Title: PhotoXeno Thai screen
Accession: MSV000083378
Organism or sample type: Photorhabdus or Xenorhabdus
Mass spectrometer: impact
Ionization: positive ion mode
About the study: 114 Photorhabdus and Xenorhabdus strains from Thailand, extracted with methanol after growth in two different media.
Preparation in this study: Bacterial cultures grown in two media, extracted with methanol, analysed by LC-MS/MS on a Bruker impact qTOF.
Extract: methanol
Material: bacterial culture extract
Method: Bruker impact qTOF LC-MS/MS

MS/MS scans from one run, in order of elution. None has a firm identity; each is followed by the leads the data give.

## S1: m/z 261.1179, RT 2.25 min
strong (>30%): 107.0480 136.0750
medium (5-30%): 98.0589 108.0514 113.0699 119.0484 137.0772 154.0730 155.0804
[M+H]+ of C14H16N2O3; probably cyclo(tyrosyl-prolyl), O=C1NC(Cc2ccc(O)cc2)C(=O)N2CCCC12 or a near isomer.
Annotated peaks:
  155.0804 = C7H11N2O2+
  136.0750 = C8H10NO+
  119.0484 = C8H7O+
  113.0699 = C5H9N2O+
  107.0480 = C7H7O+
  98.0589 = C5H8NO+
Chance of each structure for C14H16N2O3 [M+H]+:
  cyclo(tyrosyl-prolyl), O=C1NC(Cc2ccc(O)cc2)C(=O)N2CCCC12 (0.87)
  O=C1NC2CCCN(C2=O)C1Cc1ccc(O)cc1 (0.04)
  something else (0.09)

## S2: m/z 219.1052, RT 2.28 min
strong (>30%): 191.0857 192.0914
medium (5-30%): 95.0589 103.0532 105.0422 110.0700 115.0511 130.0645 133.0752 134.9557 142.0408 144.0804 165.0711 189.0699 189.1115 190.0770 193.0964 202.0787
Losses from the precursor: NH3 to 202.0787. No confident formula. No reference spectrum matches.

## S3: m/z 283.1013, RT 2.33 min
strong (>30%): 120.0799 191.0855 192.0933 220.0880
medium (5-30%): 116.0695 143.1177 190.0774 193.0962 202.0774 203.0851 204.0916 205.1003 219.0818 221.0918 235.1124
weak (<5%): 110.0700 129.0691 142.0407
The ion is C14H16N2NaO3+. Another ion of the same compound would help confirm this.

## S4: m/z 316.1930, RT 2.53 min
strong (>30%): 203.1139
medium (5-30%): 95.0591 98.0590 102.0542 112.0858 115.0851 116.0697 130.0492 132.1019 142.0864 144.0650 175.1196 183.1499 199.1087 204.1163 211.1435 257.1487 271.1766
Likely formula C13H25N5O4 ([M+H]+, ion C13H26N5O4+).
Annotated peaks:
  271.1766 = C12H23N4O3+ (loss of CH3NO)
  257.1487 = C12H21N2O4+ (loss of CH5N3)
  211.1435 = C11H19N2O2+
  203.1139 = C7H15N4O3+
  183.1499 = C10H19N2O+
  144.0650 = C6H10NO3+
  142.0864 = C7H12NO2+
  132.1019 = C6H14NO2+
  130.0492 = C5H8NO3+
  116.0697 = C5H10NO2+
  115.0851 = C5H11N2O+
  112.0858 = C5H10N3+
  102.0542 = C4H8NO2+
  98.0590 = C5H8NO+
  95.0591 = C5H7N2+

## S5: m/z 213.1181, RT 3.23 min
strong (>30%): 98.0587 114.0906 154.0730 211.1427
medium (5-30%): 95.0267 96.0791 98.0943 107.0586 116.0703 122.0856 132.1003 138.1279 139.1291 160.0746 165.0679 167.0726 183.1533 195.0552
By mass alone: 138.1279 C9H16N+, 98.0943 C6H12N+. No confident formula. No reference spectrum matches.

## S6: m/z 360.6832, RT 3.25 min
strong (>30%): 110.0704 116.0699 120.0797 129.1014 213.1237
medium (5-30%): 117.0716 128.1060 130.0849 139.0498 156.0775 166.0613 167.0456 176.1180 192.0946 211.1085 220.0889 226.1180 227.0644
By mass alone: 116.0699 C5H10NO2+. No confident formula. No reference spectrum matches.

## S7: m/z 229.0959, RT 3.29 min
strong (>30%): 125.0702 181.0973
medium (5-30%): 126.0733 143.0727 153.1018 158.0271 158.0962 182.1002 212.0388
Tentative formulas, best first: C13H13N2O2+ (score 0.67, explains 73%). Assuming C13H13N2O2+: peaks explained: 158.0962 C11H12N+, 125.0702 C6H9N2O+. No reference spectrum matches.

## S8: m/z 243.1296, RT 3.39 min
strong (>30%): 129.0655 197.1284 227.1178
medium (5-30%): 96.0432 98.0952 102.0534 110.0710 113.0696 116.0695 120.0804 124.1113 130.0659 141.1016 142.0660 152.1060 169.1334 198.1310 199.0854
Likely formula C11H18N2O4 ([M+H]+, ion C11H19N2O4+). A better scan would help confirm this.
Annotated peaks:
  197.1284 = C10H17N2O2+ (loss of CH2O2)
  169.1334 = C9H17N2O+ (loss of C2H2O3)
  152.1060 = C9H14NO+ (loss of C2H5NO3)
  142.0660 = C10H8N+
  141.1016 = C7H13N2O+
  129.0655 = C5H9N2O2+
  124.1113 = C8H14N+
  120.0804 = C8H10N+
  116.0695 = C5H10NO2+
  113.0696 = C5H9N2O+
  102.0534 = C4H8NO2+
  98.0952 = C6H12N+
  96.0432 = C5H6NO+

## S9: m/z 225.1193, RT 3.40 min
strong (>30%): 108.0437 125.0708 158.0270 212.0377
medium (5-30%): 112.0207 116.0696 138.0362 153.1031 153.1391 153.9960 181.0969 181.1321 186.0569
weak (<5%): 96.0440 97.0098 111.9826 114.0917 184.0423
The ion is C11H17N2O3+. A better scan would help confirm this. Some main peaks are unassigned, so the spectrum may be mixed.

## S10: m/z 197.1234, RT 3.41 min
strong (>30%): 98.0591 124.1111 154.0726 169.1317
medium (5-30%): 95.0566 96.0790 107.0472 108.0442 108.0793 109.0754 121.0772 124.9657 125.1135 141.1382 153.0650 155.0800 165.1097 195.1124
By mass alone: 141.1382 C8H17N2+. No confident formula. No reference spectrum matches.

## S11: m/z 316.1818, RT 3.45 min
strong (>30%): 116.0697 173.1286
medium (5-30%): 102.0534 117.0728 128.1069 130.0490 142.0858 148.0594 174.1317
Likely formula C14H25N3O5 ([M+H]+, ion C14H26N3O5+). Likely class: Carboxylic acids and derivatives.
Annotated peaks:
  173.1286 = C8H17N2O2+
  148.0594 = C5H10NO4+
  142.0858 = C7H12NO2+
  130.0490 = C5H8NO3+
  128.1069 = C7H14NO+
  116.0697 = C5H10NO2+
  102.0534 = C4H8NO2+
Chance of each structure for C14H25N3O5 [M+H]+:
  Thr-Val-Pro, CC(C)C(NC(=O)C(N)C(C)O)C(=O)N1CCCC1C(=O)O (0.13)
  Ser-Ile-Pro, CCC(C)C(NC(=O)C(N)CO)C(=O)N1CCCC1C(=O)O (0.08)
  Ser-Leu-Pro, CC(C)CC(NC(=O)C(N)CO)C(=O)N1CCCC1C(=O)O (0.04)
  something else (0.75)

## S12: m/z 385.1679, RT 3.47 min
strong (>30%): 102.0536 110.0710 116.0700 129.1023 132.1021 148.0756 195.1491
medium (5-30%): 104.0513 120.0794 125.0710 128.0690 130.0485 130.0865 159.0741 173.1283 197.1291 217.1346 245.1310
By mass alone: 116.0700 C5H10NO2+, 102.0536 C4H8NO2+. Tentative formulas, best first: C20H25N4O2S+ (score 0.15, explains 96%). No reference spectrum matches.

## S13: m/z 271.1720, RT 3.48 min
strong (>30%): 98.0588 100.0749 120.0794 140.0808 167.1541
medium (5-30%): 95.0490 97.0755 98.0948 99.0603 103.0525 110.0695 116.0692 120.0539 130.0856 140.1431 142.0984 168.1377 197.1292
By mass alone: 116.0692 C5H10NO2+, 98.0948 C6H12N+. No confident formula. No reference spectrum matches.

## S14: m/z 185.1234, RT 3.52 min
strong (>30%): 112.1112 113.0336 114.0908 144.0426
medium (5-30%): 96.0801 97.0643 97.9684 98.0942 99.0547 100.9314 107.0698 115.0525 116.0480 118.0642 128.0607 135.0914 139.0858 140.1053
By mass alone: 112.1112 C7H14N+. No confident formula. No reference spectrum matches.

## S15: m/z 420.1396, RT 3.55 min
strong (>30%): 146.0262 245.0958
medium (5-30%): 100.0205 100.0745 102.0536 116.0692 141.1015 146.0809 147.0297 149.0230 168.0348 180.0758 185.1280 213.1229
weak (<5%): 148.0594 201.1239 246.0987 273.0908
Likely formula C16H25N3O8S ([M+H]+, ion C16H26N3O8S+). A better scan would help confirm this.
Annotated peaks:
  273.0908 = C11H17N2O4S+
  213.1229 = C10H17N2O3+
  185.1280 = C9H17N2O2+
  180.0758 = C8H10N3O2+
  149.0230 = C8H5O3+
  148.0594 = C5H10NO4+
  146.0809 = C6H12NO3+
  146.0262 = C5H8NO2S+
  141.1015 = C7H13N2O+
  116.0692 = C5H10NO2+
  102.0536 = C4H8NO2+
  100.0745 = C5H10NO+
  100.0205 = C4H6NS+
